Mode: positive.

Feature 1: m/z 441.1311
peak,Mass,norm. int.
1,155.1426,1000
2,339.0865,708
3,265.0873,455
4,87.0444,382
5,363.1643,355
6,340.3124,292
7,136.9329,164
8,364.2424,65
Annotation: The ion is C22H26KO7+. This ion alone may not settle the call. tR 139 s.

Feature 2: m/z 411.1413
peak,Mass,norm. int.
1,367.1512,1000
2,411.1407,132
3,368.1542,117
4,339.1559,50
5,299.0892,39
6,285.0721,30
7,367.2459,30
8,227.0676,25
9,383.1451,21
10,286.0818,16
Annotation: C21H24NaO7+; most likely C21H24O7 as [M+Na]+. No structure assigned. Estimated probability 0.84. tR 139 s.
Peaks:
- 367.1512 C20H24NaO5+ loss of CO2
- 411.1407 precursor

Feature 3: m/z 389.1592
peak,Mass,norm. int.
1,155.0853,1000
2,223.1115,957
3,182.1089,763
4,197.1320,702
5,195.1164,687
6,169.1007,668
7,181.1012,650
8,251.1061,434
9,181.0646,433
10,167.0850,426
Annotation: Likely calcium adduct ion: CaC18H27N3O4+. Estimated probability 0.66. tR 141 s.

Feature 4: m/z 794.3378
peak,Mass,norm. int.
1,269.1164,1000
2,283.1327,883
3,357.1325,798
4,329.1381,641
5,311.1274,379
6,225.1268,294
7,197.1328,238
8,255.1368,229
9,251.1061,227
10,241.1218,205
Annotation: Tentatively CCC(C)C(=O)OC1C(OC(C)=O)c2c(ccc3ccc(=O)oc23)OC1(C)C or a related isomer (C21H24O7, [2M+NH4]+). This ion alone may not settle the call. Estimated probability 0.69. tR 141 s.
Peaks:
- 197.1328 C15H17+
- 225.1268 C16H17O+
- 241.1218 C16H17O2+
- 251.1061 C17H15O2+
- 255.1368 C17H19O2+
- 269.1164 C17H17O3+
- 283.1327 C18H19O3+
- 311.1274 C19H19O4+
- 329.1381 C19H21O5+
- 357.1325 C20H21O6+

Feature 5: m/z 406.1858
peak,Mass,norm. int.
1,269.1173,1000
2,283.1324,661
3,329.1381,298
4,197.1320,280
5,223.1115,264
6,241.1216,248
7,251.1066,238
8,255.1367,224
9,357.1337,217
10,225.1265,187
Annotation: Likely calcium adduct ion: CaC17H34O8+. Estimated probability 0.86. tR 142 s.

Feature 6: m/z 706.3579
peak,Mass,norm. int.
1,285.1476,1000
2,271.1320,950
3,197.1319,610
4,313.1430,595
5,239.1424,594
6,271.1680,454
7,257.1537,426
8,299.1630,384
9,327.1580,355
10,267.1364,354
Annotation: Tentative composition C40H52NO10+. This ion alone may not settle the call. Estimated probability 0.72. tR 148 s.
Peaks:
- 197.1319 C15H17+
- 239.1424 C17H19O+
- 257.1537 C17H21O2+
- 267.1364 C18H19O2+
- 271.1320 C17H19O3+
- 271.1680 C18H23O2+
- 285.1476 C18H21O3+
- 299.1630 C19H23O3+
- 313.1430 C19H21O4+
- 327.1580 C20H23O4+

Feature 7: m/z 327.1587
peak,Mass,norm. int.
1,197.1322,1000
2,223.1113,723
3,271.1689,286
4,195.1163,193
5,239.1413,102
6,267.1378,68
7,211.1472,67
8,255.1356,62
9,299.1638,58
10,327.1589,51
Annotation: Tentative composition C20H23O4+. Estimated probability 0.87. tR 148 s.
Peaks:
- 195.1163 C15H15+
- 197.1322 C15H17+
- 211.1472 C16H19+
- 223.1113 C16H15O+
- 239.1413 C17H19O+ loss of C3H4O3
- 255.1356 C17H19O2+ loss of C3H4O2
- 267.1378 C18H19O2+ loss of C2H4O2
- 271.1689 C18H23O2+ loss of C2O2
- 299.1638 C19H23O3+ loss of CO
- 327.1589 precursor

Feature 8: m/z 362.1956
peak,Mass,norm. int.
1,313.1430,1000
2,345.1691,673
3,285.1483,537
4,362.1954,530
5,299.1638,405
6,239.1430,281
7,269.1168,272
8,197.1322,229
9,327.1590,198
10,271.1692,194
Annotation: Likely calcium adduct ion: CaC16H34O6+. Estimated probability 0.81. tR 151 s.

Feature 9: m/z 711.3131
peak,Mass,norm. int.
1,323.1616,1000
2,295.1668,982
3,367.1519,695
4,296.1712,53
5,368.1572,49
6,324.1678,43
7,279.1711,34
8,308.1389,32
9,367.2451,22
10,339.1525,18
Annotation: Tentative composition C40H48NaO10+. Estimated probability 0.57. tR 152 s.

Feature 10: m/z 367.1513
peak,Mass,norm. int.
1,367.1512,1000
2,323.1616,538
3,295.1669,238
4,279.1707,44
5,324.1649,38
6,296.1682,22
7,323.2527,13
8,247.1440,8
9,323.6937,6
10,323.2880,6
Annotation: Tentative composition C20H24NaO5+. Estimated probability 0.53. tR 153 s.
Peaks:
- 279.1707 C18H24NaO+ loss of C2O4
- 323.1616 C19H24NaO3+ loss of CO2
- 367.1512 precursor

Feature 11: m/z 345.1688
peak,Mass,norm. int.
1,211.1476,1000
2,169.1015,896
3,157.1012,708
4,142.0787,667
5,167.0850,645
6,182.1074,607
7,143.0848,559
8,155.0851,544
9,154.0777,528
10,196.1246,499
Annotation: Tentative composition C20H25O5+. Estimated probability 0.74. tR 154 s.
Peaks:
- 143.0848 C11H11+
- 154.0777 C12H10+•
- 155.0851 C12H11+
- 157.1012 C12H13+
- 167.0850 C13H11+
- 169.1015 C13H13+
- 182.1074 C14H14+•
- 196.1246 C15H16+•
- 211.1476 C16H19+

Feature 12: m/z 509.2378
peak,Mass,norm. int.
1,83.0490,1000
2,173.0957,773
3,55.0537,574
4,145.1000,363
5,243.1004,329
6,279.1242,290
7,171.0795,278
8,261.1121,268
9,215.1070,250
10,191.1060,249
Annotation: [M+H]+ of C26H36O10; best candidate, uncertain: Nortrilobolide, CC=C(C)C(=O)OC1CC2C(=C1C)C1OC(=O)C(C)(O)C1(O)C(OC(=O)CCC)CC2(C)OC(C)=O. Estimated probability 0.54. tR 156 s.
Chance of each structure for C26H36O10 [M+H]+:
- Nortrilobolide, CC=C(C)C(=O)OC1CC2C(=C1C)C1OC(=O)C(C)(O)C1(O)C(OC(=O)CCC)CC2(C)OC(C)=O, p=0.54
- none of these, p=0.46
Peaks:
- 55.0537 C4H7+
- 83.0490 C5H7O+
- 145.1000 C11H13+
- 171.0795 C12H11O+
- 173.0957 C12H13O+
- 191.1060 C12H15O2+
- 215.1070 C14H15O2+
- 243.1004 C15H15O3+
- 261.1121 C15H17O4+

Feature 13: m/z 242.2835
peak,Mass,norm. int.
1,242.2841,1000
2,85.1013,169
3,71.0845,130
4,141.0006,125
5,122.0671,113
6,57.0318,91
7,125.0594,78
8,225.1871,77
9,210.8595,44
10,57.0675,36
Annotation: The ion is C16H36N+. tR 158 s.

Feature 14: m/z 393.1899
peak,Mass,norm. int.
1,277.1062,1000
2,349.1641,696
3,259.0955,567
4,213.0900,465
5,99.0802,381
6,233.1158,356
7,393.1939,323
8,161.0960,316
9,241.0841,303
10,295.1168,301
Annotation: C21H29O7+; most likely C21H28O7 as [M+H]+. No structure assigned. Estimated probability 0.78. tR 166 s.
Peaks:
- 99.0802 C6H11O+
- 161.0960 C11H13O+
- 213.0900 C14H13O2+
- 233.1158 C14H17O3+
- 259.0955 C15H15O4+
- 277.1062 C15H17O5+
- 295.1168 C15H19O6+ loss of C6H10O
- 349.1641 C19H25O6+ loss of C2H4O
- 393.1939 precursor

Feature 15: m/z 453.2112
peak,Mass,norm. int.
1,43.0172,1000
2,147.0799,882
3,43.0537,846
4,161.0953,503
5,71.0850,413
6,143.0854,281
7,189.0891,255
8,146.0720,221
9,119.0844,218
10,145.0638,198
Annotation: C23H33O9+; most likely C23H32O9 as [M+H]+. No structure assigned. Estimated probability 0.80. tR 166 s.
Peaks:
- 43.0172 C2H3O+
- 43.0537 C3H7+
- 71.0850 C5H11+
- 119.0844 C9H11+
- 143.0854 C11H11+
- 145.0638 C10H9O+
- 146.0720 C10H10O+•
- 147.0799 C10H11O+
- 161.0953 C11H13O+
- 189.0891 C12H13O2+

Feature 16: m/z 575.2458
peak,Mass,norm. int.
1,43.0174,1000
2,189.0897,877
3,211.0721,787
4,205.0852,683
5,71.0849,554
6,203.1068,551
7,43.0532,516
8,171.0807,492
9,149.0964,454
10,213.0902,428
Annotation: C28H40NaO11+; most likely C28H40O11 as [M+Na]+. No structure assigned. This ion alone may not settle the call. Estimated probability 0.89. tR 167 s.
Peaks:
- 43.0174 C2H3O+
- 43.0532 C3H7+
- 71.0849 C5H11+
- 149.0964 C10H13O+
- 171.0807 C12H11O+
- 189.0897 C12H13O2+
- 203.1068 C13H15O2+
- 205.0852 C12H13O3+
- 211.0721 C12H12NaO2+
- 213.0902 C14H13O2+

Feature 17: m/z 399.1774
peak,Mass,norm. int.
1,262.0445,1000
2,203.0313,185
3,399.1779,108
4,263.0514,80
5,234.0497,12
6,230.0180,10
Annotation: Tentative composition C21H28NaO6+. Estimated probability 0.51. tR 168 s.
Peaks:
- 203.0313 C9H8NaO4+
- 263.0514 C11H12NaO6+
- 399.1779 precursor

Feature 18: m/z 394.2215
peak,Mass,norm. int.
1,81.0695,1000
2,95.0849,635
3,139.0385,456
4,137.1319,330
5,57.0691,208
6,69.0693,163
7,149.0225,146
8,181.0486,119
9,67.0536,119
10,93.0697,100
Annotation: Tentative composition C21H32NO6+. This ion alone may not settle the call. Estimated probability 0.70. tR 169 s.
Peaks:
- 57.0691 C4H9+
- 67.0536 C5H7+
- 69.0693 C5H9+
- 81.0695 C6H9+
- 93.0697 C7H9+
- 95.0849 C7H11+
- 137.1319 C10H17+
- 139.0385 C7H7O3+
- 149.0225 C8H5O3+
- 181.0486 C9H9O4+

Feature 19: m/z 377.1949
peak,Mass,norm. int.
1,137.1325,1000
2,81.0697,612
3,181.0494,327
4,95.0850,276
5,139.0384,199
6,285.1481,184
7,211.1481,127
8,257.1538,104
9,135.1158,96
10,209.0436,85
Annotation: Tentative composition C21H29O6+. Estimated probability 0.56. tR 169 s.
Peaks:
- 81.0697 C6H9+
- 95.0850 C7H11+
- 135.1158 C10H15+
- 137.1325 C10H17+
- 139.0384 C7H7O3+
- 181.0494 C9H9O4+
- 209.0436 C10H9O5+
- 211.1481 C16H19+
- 257.1538 C17H21O2+
- 285.1481 C18H21O3+ loss of C3H8O3

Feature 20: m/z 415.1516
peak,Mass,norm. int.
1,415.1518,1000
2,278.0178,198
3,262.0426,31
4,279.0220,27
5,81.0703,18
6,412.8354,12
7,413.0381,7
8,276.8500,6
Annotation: C21H28KO6+; most likely C21H28O6 as [M+K]+. No structure assigned. This ion alone may not settle the call. Estimated probability 0.70. tR 170 s.
Peaks:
- 81.0703 C6H9+
- 278.0178 C11H11KO6+•
- 415.1518 precursor

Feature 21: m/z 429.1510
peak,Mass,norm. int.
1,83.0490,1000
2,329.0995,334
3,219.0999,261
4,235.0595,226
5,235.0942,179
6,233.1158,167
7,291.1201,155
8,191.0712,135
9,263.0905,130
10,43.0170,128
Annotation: C21H26NaO8+; most likely C21H26O8 as [M+Na]+. No structure assigned. Estimated probability 0.80. tR 173 s.
Peaks:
- 43.0170 C2H3O+
- 83.0490 C5H7O+
- 233.1158 C14H17O3+
- 235.0595 C12H11O5+
- 263.0905 C14H15O5+

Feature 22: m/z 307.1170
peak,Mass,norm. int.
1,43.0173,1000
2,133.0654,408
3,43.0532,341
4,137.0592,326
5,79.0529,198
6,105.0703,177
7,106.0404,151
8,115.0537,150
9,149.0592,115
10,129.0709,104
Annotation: C16H19O6+; most likely C16H18O6 as [M+H]+. No structure assigned. A better scan would help confirm this. Estimated probability 0.82. tR 175 s.
Peaks:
- 43.0173 C2H3O+
- 43.0532 C3H7+
- 79.0529 C6H7+
- 105.0703 C8H9+
- 106.0404 C7H6O+•
- 115.0537 C9H7+
- 133.0654 C9H9O+
- 137.0592 C8H9O2+
- 149.0592 C9H9O2+

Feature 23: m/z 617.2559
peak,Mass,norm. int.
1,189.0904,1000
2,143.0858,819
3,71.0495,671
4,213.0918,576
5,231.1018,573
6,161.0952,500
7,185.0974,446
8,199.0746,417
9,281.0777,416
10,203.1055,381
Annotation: [M+Na]+ of C30H42O12; best candidate, uncertain: CC=C(C)C(=O)OC1C(C)=C2C(C1OC(=O)CCC)C(C)(OC(C)=O)CC(OC(=O)CCC)C1(O)C2OC(=O)C1(C)O. A better scan would help confirm this. Estimated probability 0.66. tR 177 s.
Chance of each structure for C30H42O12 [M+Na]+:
- CC=C(C)C(=O)OC1C(C)=C2C(C1OC(=O)CCC)C(C)(OC(C)=O)CC(OC(=O)CCC)C1(O)C2OC(=O)C1(C)O, p=0.66
- none of these, p=0.34
Peaks:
- 71.0495 C4H7O+
- 143.0858 C11H11+
- 161.0952 C11H13O+
- 189.0904 C12H13O2+
- 199.0746 C13H11O2+
- 203.1055 C13H15O2+
- 213.0918 C14H13O2+
- 231.1018 C14H15O3+

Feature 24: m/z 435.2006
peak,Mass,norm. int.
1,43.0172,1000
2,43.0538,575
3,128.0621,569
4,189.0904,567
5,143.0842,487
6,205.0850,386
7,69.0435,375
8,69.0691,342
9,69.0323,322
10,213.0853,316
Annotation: Tentative composition C23H31O8+. Estimated probability 0.81. tR 177 s.
Chance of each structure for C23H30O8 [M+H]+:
- Ethoxyisorolandrolide, C=C(C)C(=O)OC1CC(C)(O)CC(OC(C)=O)C=C(C)C=C2OC(=O)C(COCC)=C21, p=0.10
- C=C(C)C(=O)OCC12CC(O)C(C)=CC1OC1C(O)C(OC(=O)C(=C)C)C2(C)C12CO2, p=0.04
- none of these, p=0.86
Peaks:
- 43.0172 C2H3O+
- 43.0538 C3H7+
- 69.0323 C4H5O+
- 69.0691 C5H9+
- 128.0621 C10H8+•
- 143.0842 C11H11+
- 189.0904 C12H13O2+
- 205.0850 C12H13O3+

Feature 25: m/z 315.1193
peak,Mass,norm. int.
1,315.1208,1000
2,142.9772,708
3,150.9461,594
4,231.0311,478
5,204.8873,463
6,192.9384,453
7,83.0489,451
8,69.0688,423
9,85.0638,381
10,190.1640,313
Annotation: Fragments with one fitting formula: 69.0688 C5H9+. Formula: undetermined. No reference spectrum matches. tR 179 s.

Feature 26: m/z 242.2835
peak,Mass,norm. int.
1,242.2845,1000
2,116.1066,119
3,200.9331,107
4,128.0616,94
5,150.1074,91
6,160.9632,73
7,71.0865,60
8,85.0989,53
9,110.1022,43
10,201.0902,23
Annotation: Tentative composition C16H36N+. tR 183 s.

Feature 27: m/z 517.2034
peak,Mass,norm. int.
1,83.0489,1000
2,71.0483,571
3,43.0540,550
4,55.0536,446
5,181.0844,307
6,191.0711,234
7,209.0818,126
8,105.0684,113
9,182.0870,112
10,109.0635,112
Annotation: [M+Na]+ of C25H34O10; best candidate, uncertain: CC=C(C)C(=O)OC(c1cc(OC)c2c(c1)OCO2)C(C)OC(=O)C(C)(O)C(C)OC(=O)CCC. Estimated probability 0.56. tR 185 s.
Chance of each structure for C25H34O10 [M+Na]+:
- CC=C(C)C(=O)OC(c1cc(OC)c2c(c1)OCO2)C(C)OC(=O)C(C)(O)C(C)OC(=O)CCC, p=0.56
- none of these, p=0.44
Peaks:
- 43.0540 C3H7+
- 55.0536 C4H7+
- 71.0483 C4H7O+
- 83.0489 C5H7O+
- 105.0684 C8H9+
- 109.0635 C7H9O+
- 181.0844 C10H13O3+

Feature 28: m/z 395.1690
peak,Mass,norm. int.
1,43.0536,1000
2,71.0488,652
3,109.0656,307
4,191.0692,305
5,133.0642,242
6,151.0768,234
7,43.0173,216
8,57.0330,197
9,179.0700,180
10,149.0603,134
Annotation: C20H27O8+; most likely C20H26O8 as [M+H]+. No structure assigned. A better scan would help confirm this. Estimated probability 0.81. tR 186 s.
Peaks:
- 43.0173 C2H3O+
- 43.0536 C3H7+
- 57.0330 C3H5O+
- 71.0488 C4H7O+
- 133.0642 C9H9O+
- 149.0603 C9H9O2+
- 179.0700 C10H11O3+
- 191.0692 C11H11O3+

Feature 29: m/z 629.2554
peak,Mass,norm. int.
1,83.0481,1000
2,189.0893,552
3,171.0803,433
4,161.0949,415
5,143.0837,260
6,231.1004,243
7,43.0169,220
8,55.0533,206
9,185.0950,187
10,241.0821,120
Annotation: Tentative composition C31H42NaO12+. A better scan would help confirm this. Estimated probability 0.79. tR 187 s.
Peaks:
- 43.0169 C2H3O+
- 55.0533 C4H7+
- 83.0481 C5H7O+
- 161.0949 C11H13O+
- 171.0803 C12H11O+
- 185.0950 C13H13O+
- 231.1004 C14H15O3+
- 241.0821 C13H14NaO3+

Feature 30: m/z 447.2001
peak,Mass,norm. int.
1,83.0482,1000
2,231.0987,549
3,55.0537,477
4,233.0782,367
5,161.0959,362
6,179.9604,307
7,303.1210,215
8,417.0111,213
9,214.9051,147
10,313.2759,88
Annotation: Tentative composition C24H31O8+. Estimated probability 0.80. tR 188 s.
Peaks:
- 55.0537 C4H7+
- 83.0482 C5H7O+
- 161.0959 C11H13O+
- 303.1210 C17H19O5+

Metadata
Source: Thapsia garganica
Preparation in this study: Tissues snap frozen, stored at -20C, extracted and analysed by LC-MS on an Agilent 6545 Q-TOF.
Title: Thapsia Chemical Defense
Repository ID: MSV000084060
